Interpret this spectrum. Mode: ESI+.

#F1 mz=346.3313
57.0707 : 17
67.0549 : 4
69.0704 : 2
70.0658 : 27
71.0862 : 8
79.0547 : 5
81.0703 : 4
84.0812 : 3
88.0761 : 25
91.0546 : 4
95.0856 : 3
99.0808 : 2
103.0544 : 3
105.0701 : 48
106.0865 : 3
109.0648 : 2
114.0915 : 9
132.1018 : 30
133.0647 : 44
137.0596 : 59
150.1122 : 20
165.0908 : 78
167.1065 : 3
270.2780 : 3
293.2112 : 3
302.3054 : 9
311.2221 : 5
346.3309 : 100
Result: Best ion formula, uncertain: C20H44NO3+. CE 27.5.
Fragment ions: 57.0707: C4H9+ | 67.0549: C5H7+ | 70.0658: C4H8N+ | 71.0862: C5H11+ | 79.0547: C6H7+ | 81.0703: C6H9+ | 88.0761: C4H10NO+ | 91.0546: C7H7+ | 105.0701: C8H9+ | 114.0915: C6H12NO+ | 132.1018: C6H14NO2+ | 150.1122: C6H16NO3+ | 302.3054: C18H40NO2+ (C2H4O lost) | 346.3309: precursor
Candidates, with the chance of each: Glycol stearate, CCCCCCCCCCCCCCCCCC(=O)OCCO as [M+NH4]+ 0.22 | 4-[bis(2-hydroxyethyl)amino]hexadecan-1-ol, CCCCCCCCCCCCC(CCCO)N(CCO)CCO as [M+H]+ 0.04 | ethyl 12-hydroxyoctadecanoate, CCCCCCC(O)CCCCCCCCCCC(=O)OCC as [M+NH4]+ 0.03 | none of these 0.71

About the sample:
Source given for the study: Cycas revoluta
Instrument: Q Exactive
Data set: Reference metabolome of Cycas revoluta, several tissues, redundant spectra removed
